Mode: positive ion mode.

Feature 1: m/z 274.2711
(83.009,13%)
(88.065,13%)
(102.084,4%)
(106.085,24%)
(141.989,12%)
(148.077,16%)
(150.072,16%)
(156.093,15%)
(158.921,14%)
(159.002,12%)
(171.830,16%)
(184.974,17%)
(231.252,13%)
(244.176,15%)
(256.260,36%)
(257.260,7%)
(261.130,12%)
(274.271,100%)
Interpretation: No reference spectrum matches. No formula scored well. Losses from the precursor: H2O to 256.260. tR 5.6 min.

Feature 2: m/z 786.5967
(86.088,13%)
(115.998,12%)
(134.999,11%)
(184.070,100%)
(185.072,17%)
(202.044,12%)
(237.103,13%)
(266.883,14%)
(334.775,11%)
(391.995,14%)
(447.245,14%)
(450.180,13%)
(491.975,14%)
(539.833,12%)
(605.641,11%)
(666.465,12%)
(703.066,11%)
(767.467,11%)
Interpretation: Tentative composition C44H85NO8P+. tR 6.1 min.

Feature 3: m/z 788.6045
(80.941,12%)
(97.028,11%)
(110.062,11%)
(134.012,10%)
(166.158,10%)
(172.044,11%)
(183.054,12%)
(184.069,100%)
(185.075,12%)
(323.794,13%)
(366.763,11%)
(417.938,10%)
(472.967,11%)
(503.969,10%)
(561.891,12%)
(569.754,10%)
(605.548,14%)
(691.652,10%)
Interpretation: Tentative composition C47H82NO8+. Some main peaks are unassigned, so the spectrum may be mixed. tR 6.2 min.

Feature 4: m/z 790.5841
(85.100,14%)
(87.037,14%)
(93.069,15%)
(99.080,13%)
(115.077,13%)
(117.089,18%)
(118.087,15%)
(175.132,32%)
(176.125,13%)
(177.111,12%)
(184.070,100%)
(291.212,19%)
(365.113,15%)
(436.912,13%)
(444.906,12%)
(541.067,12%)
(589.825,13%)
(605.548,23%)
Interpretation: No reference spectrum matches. No formula scored well. tR 6.4 min.

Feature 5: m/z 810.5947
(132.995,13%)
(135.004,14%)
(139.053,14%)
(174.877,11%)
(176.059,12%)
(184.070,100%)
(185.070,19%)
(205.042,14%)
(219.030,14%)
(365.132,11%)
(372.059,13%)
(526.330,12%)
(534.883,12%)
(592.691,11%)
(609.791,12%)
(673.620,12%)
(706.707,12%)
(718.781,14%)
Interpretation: Tentative composition C46H85NO8P+. A better scan would help confirm this. tR 6.5 min.

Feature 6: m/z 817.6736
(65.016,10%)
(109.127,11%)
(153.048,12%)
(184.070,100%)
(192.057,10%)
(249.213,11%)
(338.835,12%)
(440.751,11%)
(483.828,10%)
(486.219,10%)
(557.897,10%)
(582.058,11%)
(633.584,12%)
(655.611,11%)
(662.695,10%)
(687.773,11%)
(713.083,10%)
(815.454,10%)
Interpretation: Tentative composition C46H94N2O7P+. A better scan would help confirm this. tR 6.5 min.

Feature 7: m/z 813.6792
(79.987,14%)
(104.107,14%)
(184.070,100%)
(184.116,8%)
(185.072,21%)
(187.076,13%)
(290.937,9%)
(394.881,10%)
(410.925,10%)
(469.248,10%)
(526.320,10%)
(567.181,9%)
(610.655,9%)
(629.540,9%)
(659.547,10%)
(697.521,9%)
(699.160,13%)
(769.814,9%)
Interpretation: Tentative composition C47H94N2O6P+. A better scan would help confirm this. tR 6.6 min.

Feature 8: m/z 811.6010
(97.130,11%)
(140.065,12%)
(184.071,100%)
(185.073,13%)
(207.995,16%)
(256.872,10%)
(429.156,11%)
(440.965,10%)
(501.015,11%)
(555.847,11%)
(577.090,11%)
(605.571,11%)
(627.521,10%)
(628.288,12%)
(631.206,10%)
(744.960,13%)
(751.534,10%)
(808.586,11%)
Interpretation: Tentative composition C46H85NO8P+. The selected precursor is its M+1 isotope peak. tR 6.7 min.

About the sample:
MS platform: maXis
Run type: blank
Study: 3D WinCF Tubes
Repository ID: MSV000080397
